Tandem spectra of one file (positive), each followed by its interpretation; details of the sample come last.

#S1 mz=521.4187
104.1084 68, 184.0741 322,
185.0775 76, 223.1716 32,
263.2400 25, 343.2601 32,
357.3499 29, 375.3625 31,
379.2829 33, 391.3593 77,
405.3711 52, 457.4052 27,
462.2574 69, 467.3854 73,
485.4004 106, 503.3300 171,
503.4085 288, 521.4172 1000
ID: Mass differences fit H2O to 503.4085, 2 H2O to 485.4004. No formula scored well. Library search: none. Retention 91 s.

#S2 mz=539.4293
223.1710 36, 343.2682 41,
361.2726 28, 375.3654 43 <C26H47O+>,
379.2825 62, 391.3561 151 <C26H47O2+>,
393.3772 51, 405.3745 45 <C27H49O2+>,
457.4020 36, 467.3844 96,
468.3934 28, 485.3983 98 <C32H53O3+>,
486.4057 29, 503.4093 409 <C32H55O4+>,
504.4126 157, 521.4191 1000 <C32H57O5+>,
522.4189 92, 539.4325 406 <C32H59O6+ precursor>
ID: Likely formula C32H58O6 ([M+H]+, ion C32H59O6+). Estimated probability 0.73. Retention 92 s.
Possible structures for C32H58O6 [M+H]+ (probability): 13,20-dioxodotriacontanedioic acid, O=C(O)CCCCCCCCCCCC(=O)CCCCCCC(=O)CCCCCCCCCCCC(=O)O, p=11% | something else, p=89%

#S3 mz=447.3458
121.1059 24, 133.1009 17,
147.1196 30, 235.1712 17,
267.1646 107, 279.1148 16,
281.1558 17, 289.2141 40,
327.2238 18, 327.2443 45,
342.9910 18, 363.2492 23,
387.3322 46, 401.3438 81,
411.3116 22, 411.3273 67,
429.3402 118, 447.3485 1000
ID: Ion formula probably C28H47O4+. Retention 93 s.

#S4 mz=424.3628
89.0611 138, 133.0862 208,
151.0961 21, 177.1124 60,
195.1217 31, 239.1496 1000 <C10H23O6+>,
325.2840 29, 407.2583 33,
407.3385 475 <C22H47O6+>, 424.3660 775 <C22H50NO6+ precursor>
ID: [M+NH4]+ of C22H46O6; probably Laureth-5, CCCCCCCCCCCCOCCOCCOCCOCCOCCO or a near isomer. Likely class: Organooxygen compounds. Estimated probability 0.78. Retention 101 s.
Possible structures for C22H46O6 [M+NH4]+ (probability): Laureth-5, CCCCCCCCCCCCOCCOCCOCCOCCOCCO, p=78% | CCCCCCCCCCC(C)OCCOCCOCCOCCOCCO, p=4% | something else, p=18%

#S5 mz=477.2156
117.0097 59, 147.0208 50 <C5H8O3P+>,
165.0311 129 <C5H10O4P+>, 183.0407 260,
229.0028 525 <C5H11O6P2+>, 379.1088 151 <C15H25O7P2+>,
417.1612 36, 434.2373 23,
435.1697 1000 <C19H33O7P2+>, 477.2159 679 <C22H39O7P2+ precursor>
ID: Ion formula probably C22H39O7P2+. Estimated probability 0.74. Retention 101 s.

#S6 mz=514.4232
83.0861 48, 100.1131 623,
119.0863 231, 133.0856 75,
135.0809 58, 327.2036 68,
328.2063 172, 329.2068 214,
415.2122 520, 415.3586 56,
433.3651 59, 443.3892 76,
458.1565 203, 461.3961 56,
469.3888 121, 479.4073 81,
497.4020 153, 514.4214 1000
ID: By mass alone: 119.0863 C9H11+, 100.1131 C6H14N+, 83.0861 C6H11+. No formula scored well. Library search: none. Retention 101 s.

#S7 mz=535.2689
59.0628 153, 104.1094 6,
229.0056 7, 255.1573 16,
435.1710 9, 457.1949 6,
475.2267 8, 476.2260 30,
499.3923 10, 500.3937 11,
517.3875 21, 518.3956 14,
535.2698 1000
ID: Ion formula probably C30H40NaO7+. This scan alone may not settle the call. Retention 102 s.

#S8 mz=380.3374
89.0609 145, 133.0861 155,
151.0971 42 <C6H15O4+>, 177.1104 47,
195.1230 1000 <C8H19O5+>, 363.3099 726 <C20H43O5+>,
380.3375 509 <C20H46NO5+ precursor>
ID: [M+NH4]+ of C20H42O5; probably 3,6,9,12-Tetraoxatetracosan-1-ol, CCCCCCCCCCCCOCCOCCOCCOCCO or a near isomer. Estimated probability 0.79. Retention 104 s.
Possible structures for C20H42O5 [M+NH4]+ (probability): 3,6,9,12-Tetraoxatetracosan-1-ol, CCCCCCCCCCCCOCCOCCOCCOCCO, p=79% | 2-[2-[2-[2-(3-methylundecoxy)ethoxy]ethoxy]ethoxy]ethanol, CCCCCCCCC(C)CCOCCOCCOCCOCCO, p=4% | something else, p=17%

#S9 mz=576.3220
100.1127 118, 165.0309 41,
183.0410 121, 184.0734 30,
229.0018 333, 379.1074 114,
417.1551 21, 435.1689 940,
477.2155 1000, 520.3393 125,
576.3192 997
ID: By mass alone: 100.1127 C6H14N+. Tentative formulas, best first: C28H52NO7P2+ 0.26. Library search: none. Retention 107 s.

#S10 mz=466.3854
100.1128 68, 163.1482 43 <C12H19+>,
221.1289 44, 235.1465 78,
236.1552 118 <C18H20+•>, 279.2355 87,
305.2130 43, 305.2503 45,
332.1487 61, 333.2791 43 <C22H37O2+>,
385.3459 66 <C27H45O+>, 389.3420 403 <C26H45O2+>,
395.3293 87, 403.3571 592 <C27H47O2+>,
413.3426 879 <C28H45O2+>, 431.3525 1000 <C28H47O3+>,
449.3654 992 <C28H49O4+>, 466.3886 729 <C28H52NO4+ precursor>
ID: Tentatively the lipid FA 28:4;O2 (C28H48O4, [M+NH4]+). Estimated probability 0.58. Retention 109 s.

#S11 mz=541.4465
189.1628 62, 207.1751 57 <C14H23O+>,
219.1738 194 <C15H23O+>, 225.1857 70 <C14H25O2+>,
263.2383 106 <C18H31O+>, 281.2490 400 <C18H33O2+>,
299.2568 103, 317.2690 204 <C18H37O4+>,
469.4057 94 <C32H53O2+>, 470.4087 79,
483.3617 109, 487.4147 108 <C32H55O3+>,
488.4216 90, 505.4236 489 <C32H57O4+>,
506.4266 274, 523.4360 1000 <C32H59O5+>,
524.4352 120, 541.4491 548 <C32H61O6+ precursor>
ID: Ion formula probably C32H61O6+. This scan alone may not settle the call. Estimated probability 0.75. Retention 110 s.

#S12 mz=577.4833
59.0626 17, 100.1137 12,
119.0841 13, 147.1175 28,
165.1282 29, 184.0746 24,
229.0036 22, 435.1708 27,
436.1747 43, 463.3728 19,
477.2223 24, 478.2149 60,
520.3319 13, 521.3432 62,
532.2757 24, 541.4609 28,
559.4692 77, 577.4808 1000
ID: Mass differences fit 2 H2O to 541.4609. By mass alone: 165.1282 C11H17O+, 147.1175 C11H15+. No formula scored well. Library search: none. Retention 110 s.

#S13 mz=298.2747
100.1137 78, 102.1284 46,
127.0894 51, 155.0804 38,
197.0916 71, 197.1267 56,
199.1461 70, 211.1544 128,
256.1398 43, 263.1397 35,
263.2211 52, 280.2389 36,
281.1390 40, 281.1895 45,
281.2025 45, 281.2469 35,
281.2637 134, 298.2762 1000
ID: Ion formula probably C18H36NO2+. Retention 111 s.

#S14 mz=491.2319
117.0103 42, 147.0215 42 <C5H8O3P+>,
165.0325 81 <C5H10O4P+>, 183.0426 146,
229.0032 402 <C5H11O6P2+>, 379.1089 96 <C15H25O7P2+>,
417.1601 24, 435.1716 1000 <C19H33O7P2+>,
491.2321 221 <C23H41O7P2+ precursor>
ID: Ion formula probably C23H41O7P2+. Estimated probability 0.59. Retention 112 s.

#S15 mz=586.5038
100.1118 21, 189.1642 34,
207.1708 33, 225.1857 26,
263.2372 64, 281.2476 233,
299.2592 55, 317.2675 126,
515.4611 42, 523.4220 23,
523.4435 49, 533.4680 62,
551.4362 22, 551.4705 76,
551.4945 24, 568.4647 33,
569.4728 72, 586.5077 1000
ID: Mass differences fit H2O + NH3 to 551.4705. Tentative formulas, best first: C34H68NO6+ 0.70. Under C34H68NO6+: fragments: 551.4705 C34H63O5+, 317.2675 C18H37O4+, 299.2592 C18H35O3+, 281.2476 C18H33O2+, 263.2372 C18H31O+, 225.1857 C14H25O2+, 189.1642 C14H21+. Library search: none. Retention 113 s.

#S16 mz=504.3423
100.1132 15 <C6H14N+>, 104.1063 26 <C5H14NO+>,
313.1190 21, 314.1264 15,
445.2682 356 <C21H43NaO6P+>, 447.1953 10,
448.1972 40, 461.2538 10,
469.3828 9, 487.3035 9,
487.3654 10, 504.3402 1000 <C24H52NNaO6P+ precursor>
ID: Ion formula probably C24H52NNaO6P+. Likely class: Glycerophospholipids. Estimated probability 0.62. Retention 114 s.

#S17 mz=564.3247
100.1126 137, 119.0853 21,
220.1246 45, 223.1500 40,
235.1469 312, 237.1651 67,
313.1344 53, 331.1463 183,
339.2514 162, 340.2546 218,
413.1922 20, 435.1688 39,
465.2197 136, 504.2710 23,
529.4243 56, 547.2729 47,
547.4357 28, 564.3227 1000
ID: By mass alone: 119.0853 C9H11+, 100.1126 C6H14N+. No formula scored well. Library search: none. Retention 115 s.

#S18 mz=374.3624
83.0887 130, 88.1137 71,
100.1123 1000 <C6H14N+>, 100.9925 23,
155.1423 38, 161.1268 39,
264.2369 25, 307.2645 108,
339.2793 106, 357.2340 44,
357.2985 29, 357.3063 65,
374.3617 777 <C22H48NO3+ precursor>
ID: Ion formula probably C22H48NO3+. This scan alone may not settle the call. Estimated probability 0.70. Retention 116 s.

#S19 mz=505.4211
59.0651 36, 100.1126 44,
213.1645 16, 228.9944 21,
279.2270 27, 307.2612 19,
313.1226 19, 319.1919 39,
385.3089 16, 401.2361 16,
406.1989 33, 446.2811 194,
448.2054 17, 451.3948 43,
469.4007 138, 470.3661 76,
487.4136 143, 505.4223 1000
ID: Ion formula probably C27H57N2O6+. Retention 116 s.

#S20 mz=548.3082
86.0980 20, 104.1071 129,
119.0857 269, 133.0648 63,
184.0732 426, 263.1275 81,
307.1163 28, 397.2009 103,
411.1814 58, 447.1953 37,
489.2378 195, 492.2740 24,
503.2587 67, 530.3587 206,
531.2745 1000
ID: Mass differences fit C3H9N to 489.2378. By mass alone: 119.0857 C9H11+, 104.1071 C5H14NO+. No formula scored well. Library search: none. Retention 117 s.

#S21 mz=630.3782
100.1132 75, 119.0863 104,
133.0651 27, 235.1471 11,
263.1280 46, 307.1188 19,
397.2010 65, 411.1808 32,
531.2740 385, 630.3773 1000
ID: By mass alone: 119.0863 C9H11+, 100.1132 C6H14N+. Tentative formulas, best first: C32H57NO9P+ 0.41; C39H52NO6+ 0.27. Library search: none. Retention 118 s.

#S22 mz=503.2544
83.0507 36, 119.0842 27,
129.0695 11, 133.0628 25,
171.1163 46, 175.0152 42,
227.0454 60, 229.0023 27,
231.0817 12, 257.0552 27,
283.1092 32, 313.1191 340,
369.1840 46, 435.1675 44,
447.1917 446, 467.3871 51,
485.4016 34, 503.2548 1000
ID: Mass differences fit C4H8 to 447.1917. Tentative formulas, best first: C30H35N2O5+ 0.19. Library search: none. Retention 119 s.

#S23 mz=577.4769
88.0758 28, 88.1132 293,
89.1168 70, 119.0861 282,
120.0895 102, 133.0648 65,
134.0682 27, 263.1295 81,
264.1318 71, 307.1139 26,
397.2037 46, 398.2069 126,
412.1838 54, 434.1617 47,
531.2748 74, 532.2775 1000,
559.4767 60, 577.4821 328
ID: By mass alone: 119.0861 C9H11+, 88.1132 C5H14N+. No formula scored well. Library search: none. Retention 119 s.

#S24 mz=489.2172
147.0210 141 <C5H8O3P+>, 175.0160 29,
241.0664 30, 321.0289 431 <C11H15O7P2+>,
377.0923 1000 <C15H23O7P2+>, 433.1543 845 <C19H31O7P2+>,
489.2172 732 <C23H39O7P2+ precursor>
ID: Ion formula probably C23H39O7P2+. This ion alone may not settle the call. Estimated probability 0.78. Retention 122 s.

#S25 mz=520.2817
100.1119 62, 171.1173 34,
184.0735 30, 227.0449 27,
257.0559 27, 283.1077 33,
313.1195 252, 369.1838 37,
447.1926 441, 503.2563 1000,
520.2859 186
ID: Mass differences fit NH3 to 503.2563. Tentative formulas, best first: C30H38N3O5+ 0.51. Under C30H38N3O5+: main product ions: 503.2563 C30H35N2O5+, 447.1926 C26H27N2O5+, 313.1195 C17H17N2O4+, 100.1119 C6H14N+. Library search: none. Retention 122 s.

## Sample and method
Sample origin: Homo sapiens
Treatment: peak exercise
Material: plasma
Clinical group: healthy control
Method: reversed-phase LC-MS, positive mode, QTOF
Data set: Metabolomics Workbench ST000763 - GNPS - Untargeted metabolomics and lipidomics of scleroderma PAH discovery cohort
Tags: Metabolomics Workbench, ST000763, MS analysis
